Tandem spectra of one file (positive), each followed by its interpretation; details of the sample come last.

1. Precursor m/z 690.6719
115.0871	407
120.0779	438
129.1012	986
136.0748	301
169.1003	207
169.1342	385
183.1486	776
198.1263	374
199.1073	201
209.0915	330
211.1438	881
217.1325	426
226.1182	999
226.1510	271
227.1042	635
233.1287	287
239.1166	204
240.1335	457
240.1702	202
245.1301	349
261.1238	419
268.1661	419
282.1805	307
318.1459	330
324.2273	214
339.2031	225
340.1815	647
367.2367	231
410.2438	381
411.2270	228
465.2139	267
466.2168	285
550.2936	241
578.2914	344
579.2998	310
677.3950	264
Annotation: Low-mass fragments fit 169.1342 C9H17N2O+, 169.1003 C13H13+, 115.0871 C5H11N2O+. Elutes at 4.7 min.

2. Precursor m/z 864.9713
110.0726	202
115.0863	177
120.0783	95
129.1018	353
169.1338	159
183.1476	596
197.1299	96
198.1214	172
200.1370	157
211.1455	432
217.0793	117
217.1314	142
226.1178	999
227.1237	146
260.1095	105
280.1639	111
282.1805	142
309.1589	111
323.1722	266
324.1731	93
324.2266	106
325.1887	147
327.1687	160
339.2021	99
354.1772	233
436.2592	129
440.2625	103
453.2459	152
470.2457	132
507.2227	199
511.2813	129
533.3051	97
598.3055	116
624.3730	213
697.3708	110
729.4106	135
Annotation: Low-mass fragments fit 169.1338 C9H17N2O+, 115.0863 C5H11N2O+. Elutes at 5.0 min.

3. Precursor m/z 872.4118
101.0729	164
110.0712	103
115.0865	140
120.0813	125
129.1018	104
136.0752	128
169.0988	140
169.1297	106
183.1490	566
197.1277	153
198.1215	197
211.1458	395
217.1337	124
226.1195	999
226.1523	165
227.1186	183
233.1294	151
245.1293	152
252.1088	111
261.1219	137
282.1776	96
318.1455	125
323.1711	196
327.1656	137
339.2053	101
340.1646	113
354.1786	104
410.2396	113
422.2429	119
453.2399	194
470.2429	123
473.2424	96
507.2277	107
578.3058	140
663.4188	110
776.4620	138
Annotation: Low-mass fragments fit 120.0813 C8H10N+, 115.0865 C5H11N2O+, 110.0712 C5H8N3+. Elutes at 5.1 min.

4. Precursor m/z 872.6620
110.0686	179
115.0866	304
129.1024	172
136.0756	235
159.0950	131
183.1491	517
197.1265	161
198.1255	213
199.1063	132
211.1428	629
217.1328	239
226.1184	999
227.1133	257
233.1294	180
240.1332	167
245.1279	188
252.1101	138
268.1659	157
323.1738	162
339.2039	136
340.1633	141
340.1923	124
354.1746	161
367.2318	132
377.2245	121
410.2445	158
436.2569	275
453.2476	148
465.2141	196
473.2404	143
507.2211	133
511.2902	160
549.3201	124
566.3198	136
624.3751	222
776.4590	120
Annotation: Low-mass fragments fit 129.1024 C6H13N2O+, 115.0866 C5H11N2O+. Elutes at 5.1 min.

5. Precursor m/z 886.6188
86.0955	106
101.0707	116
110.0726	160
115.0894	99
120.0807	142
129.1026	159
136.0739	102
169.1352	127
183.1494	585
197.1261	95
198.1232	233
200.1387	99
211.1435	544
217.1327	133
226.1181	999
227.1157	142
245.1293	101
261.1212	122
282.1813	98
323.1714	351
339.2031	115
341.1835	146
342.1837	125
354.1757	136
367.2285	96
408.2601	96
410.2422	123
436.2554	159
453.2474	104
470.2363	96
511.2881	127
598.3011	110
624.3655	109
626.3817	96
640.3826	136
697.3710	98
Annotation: Low-mass fragments fit 129.1026 C6H13N2O+, 120.0807 C8H10N+, 101.0707 C4H9N2O+. Elutes at 5.1 min.

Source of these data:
Sample origin: Homo sapiens
Instrument: maXis
Method: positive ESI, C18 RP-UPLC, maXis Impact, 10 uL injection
Extract: methanol-water (4:1)
Clinical group: healthy
Material: breast milk
